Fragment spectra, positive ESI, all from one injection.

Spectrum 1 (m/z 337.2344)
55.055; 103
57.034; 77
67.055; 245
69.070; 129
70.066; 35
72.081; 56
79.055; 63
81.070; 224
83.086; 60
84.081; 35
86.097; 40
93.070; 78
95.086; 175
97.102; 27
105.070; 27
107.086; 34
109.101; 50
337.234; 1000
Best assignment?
Low-mass fragments fit 109.101 C8H13+, 107.086 C8H11+, 105.070 C8H9+, 97.102 C7H13+, 95.086 C7H11+, 93.070 C7H9+, 86.097 C5H12N+, 84.081 C5H10N+, 83.086 C6H11+, 81.070 C6H9+, 79.055 C6H7+, 72.081 C4H10N+, 70.066 C4H8N+, 69.070 C5H9+, 67.055 C5H7+, 57.034 C3H5O+, 55.055 C4H7+. Often a marker: 86.097 (leucine or isoleucine immonium); isomers are possible. RT 2.8 min.

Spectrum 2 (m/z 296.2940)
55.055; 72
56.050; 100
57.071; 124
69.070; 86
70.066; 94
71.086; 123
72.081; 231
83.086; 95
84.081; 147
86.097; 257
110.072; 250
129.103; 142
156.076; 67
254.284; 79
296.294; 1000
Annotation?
Tentative composition C19H38NO+. (p = 0.88). RT 2.9 min.
Annotated peaks: 296.294 C19H38NO+ (precursor); 254.284 C17H36N+ (C2H2O lost); 86.097 C5H12N+; 84.081 C5H10N+; 83.086 C6H11+; 72.081 C4H10N+; 71.086 C5H11+; 70.066 C4H8N+; 69.070 C5H9+; 57.071 C4H9+; 56.050 C3H6N+; 55.055 C4H7+

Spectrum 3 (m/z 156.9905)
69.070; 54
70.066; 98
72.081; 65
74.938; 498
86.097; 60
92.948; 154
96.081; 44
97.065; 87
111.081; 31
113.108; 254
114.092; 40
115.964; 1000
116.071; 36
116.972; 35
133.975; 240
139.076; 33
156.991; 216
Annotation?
No confident match or formula. RT 2.9 min.

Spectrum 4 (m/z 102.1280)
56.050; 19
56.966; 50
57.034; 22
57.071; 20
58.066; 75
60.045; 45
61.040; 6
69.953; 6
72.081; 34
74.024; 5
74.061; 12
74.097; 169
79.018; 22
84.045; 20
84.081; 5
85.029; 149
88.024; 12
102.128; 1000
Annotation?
C6H16N+; most likely C6H15N as [M+H]+. No structure assigned. RT 2.9 min.

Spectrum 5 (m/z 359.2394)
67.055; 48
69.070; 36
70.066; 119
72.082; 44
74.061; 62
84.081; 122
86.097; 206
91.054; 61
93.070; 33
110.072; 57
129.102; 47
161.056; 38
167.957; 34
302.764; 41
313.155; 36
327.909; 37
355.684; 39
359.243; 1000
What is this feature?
Formula candidates: C15H31N6O4+ (74% of fragment height). Top candidate: [M+H]+ of C15H30N6O4. If C15H31N6O4+: peaks explained: 161.056 C5H9N2O4+, 129.102 C6H13N2O+, 110.072 C5H8N3+, 93.070 C7H9+, 91.054 C7H7+, 86.097 C5H12N+, 84.081 C5H10N+, 74.061 C3H8NO+, 72.082 C4H10N+, 70.066 C4H8N+, 69.070 C5H9+, 67.055 C5H7+. RT 2.9 min.

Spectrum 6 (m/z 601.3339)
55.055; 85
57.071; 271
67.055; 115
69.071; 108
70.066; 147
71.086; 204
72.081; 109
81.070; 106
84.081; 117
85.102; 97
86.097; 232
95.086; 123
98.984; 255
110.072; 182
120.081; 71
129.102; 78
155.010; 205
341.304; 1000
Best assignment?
Low-mass fragments fit 120.081 C8H10N+, 110.072 C5H8N3+, 95.086 C7H11+, 86.097 C5H12N+, 85.102 C6H13+, 84.081 C5H10N+, 81.070 C6H9+, 72.081 C4H10N+, 71.086 C5H11+, 70.066 C4H8N+, 69.071 C5H9+, 67.055 C5H7+, 57.071 C4H9+, 55.055 C4H7+. Often a marker: 110.072 (histidine immonium); isomers are possible. RT 2.9 min.

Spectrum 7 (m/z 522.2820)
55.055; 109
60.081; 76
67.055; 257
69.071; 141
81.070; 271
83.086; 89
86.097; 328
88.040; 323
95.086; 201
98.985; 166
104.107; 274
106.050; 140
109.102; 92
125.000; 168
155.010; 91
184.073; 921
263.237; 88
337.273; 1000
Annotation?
Tentative composition C24H45NO9P+. Class: Glycerophospholipids. (p = 0.85). RT 2.9 min.
Annotated peaks: 263.237 C18H31O+; 184.073 C5H15NO4P+; 155.010 C3H8O5P+; 125.000 C2H6O4P+; 109.102 C8H13+; 106.050 C3H8NO3+; 104.107 C5H14NO+; 98.985 H4O4P+; 95.086 C7H11+; 88.040 C3H6NO2+; 86.097 C5H12N+; 83.086 C6H11+; 81.070 C6H9+; 69.071 C5H9+; 67.055 C5H7+; 60.081 C3H10N+; 55.055 C4H7+

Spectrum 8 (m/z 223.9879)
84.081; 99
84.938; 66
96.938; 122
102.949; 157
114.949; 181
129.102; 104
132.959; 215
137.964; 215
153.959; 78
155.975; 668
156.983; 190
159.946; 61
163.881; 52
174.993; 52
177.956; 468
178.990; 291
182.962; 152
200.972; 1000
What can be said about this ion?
Likely inorganic or metal-containing ion. (p = 0.80). RT 2.9 min.

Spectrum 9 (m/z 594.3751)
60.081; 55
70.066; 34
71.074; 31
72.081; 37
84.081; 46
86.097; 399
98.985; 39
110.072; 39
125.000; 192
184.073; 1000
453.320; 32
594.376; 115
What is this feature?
Probably PC 21:1;O, C29H57NO9P, as [M]+. (p = 0.83). RT 2.9 min.
Annotated peaks: 594.376 C29H57NO9P+ (precursor); 184.073 C5H15NO4P+; 125.000 C2H6O4P+; 86.097 C5H12N+; 84.081 C5H10N+; 60.081 C3H10N+

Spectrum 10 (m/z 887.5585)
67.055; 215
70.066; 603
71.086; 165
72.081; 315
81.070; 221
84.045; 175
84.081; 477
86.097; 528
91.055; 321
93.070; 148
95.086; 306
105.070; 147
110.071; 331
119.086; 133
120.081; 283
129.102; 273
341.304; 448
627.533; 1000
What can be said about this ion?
Low-mass fragments fit 129.102 C6H13N2O+, 120.081 C8H10N+, 119.086 C9H11+, 110.071 C5H8N3+, 105.070 C8H9+, 95.086 C7H11+, 93.070 C7H9+, 91.055 C7H7+, 86.097 C5H12N+, 84.081 C5H10N+, 84.045 C4H6NO+, 81.070 C6H9+, 72.081 C4H10N+, 71.086 C5H11+, 70.066 C4H8N+, 67.055 C5H7+. Often a marker: 120.081 (phenylalanine immonium), 110.071 (histidine immonium), 91.055 (benzyl or tropylium); isomers are possible. RT 2.9 min.

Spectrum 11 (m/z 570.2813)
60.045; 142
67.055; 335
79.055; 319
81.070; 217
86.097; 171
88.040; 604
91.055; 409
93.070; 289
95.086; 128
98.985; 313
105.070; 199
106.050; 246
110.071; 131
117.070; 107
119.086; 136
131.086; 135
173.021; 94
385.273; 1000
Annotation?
The ion is C28H45NO9P+. Class: Glycerophospholipids. (p = 0.98). RT 3.0 min.
Annotated peaks: 173.021 C3H10O6P+; 131.086 C10H11+; 119.086 C9H11+; 117.070 C9H9+; 106.050 C3H8NO3+; 105.070 C8H9+; 98.985 H4O4P+; 95.086 C7H11+; 93.070 C7H9+; 91.055 C7H7+; 88.040 C3H6NO2+; 86.097 C5H12N+; 81.070 C6H9+; 79.055 C6H7+; 67.055 C5H7+; 60.045 C2H6NO+

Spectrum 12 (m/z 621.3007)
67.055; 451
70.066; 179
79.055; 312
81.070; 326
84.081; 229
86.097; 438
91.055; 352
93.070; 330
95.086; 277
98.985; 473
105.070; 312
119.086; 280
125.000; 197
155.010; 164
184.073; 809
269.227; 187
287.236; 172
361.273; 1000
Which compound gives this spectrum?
Low-mass fragments fit 119.086 C9H11+, 105.070 C8H9+, 95.086 C7H11+, 93.070 C7H9+, 91.055 C7H7+, 86.097 C5H12N+, 84.081 C5H10N+, 81.070 C6H9+, 79.055 C6H7+, 70.066 C4H8N+, 67.055 C5H7+. Often a marker: 91.055 (benzyl or tropylium), 84.081 (lysine or pipecolate immonium), 70.066 (proline immonium); isomers are possible. RT 3.0 min.

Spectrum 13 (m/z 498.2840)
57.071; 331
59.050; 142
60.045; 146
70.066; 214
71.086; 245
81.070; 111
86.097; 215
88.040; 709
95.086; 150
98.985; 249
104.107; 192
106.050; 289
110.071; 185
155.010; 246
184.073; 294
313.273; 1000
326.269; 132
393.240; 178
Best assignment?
Tentatively the lipid LPS 16:0 (C22H44NO9P, [M+H]+). (p = 0.59). RT 3.0 min.
Annotated peaks: 393.240 C19H38O6P+; 326.269 C19H36NO3+; 313.273 C19H37O3+; 184.073 C5H15NO4P+; 155.010 C3H8O5P+; 106.050 C3H8NO3+; 104.107 C5H14NO+; 98.985 H4O4P+; 95.086 C7H11+; 88.040 C3H6NO2+; 86.097 C5H12N+; 81.070 C6H9+; 71.086 C5H11+; 70.066 C4H8N+; 60.045 C2H6NO+; 59.050 C3H7O+; 57.071 C4H9+

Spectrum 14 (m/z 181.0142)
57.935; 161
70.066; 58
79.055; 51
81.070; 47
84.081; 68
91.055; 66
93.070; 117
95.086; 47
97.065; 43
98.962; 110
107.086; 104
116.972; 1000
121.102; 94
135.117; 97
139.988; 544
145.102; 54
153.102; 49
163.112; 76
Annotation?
Likely inorganic or metal-containing ion. (p = 0.80). RT 3.0 min.

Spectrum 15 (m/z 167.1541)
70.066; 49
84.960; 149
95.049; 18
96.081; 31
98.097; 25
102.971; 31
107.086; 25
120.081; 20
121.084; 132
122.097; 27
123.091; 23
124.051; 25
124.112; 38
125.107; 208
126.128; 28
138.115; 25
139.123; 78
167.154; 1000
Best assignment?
Tentative composition C10H19N2+. The call may need more than this one scan. (p = 0.83). RT 3.0 min.
Annotated peaks: 167.154 C10H19N2+ (precursor); 139.123 C8H15N2+ (C2H4 lost); 126.128 C8H16N+ (C2H3N lost); 125.107 C7H13N2+ (C3H6 lost); 124.112 C8H14N+ (C2H5N lost); 122.097 C8H12N+ (C2H7N lost); 107.086 C8H11+ (C2H8N2 lost); 98.097 C6H12N+ (C4H7N lost); 96.081 C6H10N+ (C4H9N lost); 70.066 C4H8N+ (C6H11N lost)

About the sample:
Acquired on: Q Exactive Plus
Method: positive mode, C8 column, Q Exactive Plus
Run type: pooled QC
Title: Leishmania-8-13-2020-Hamster-liver-gut-spleen-negative
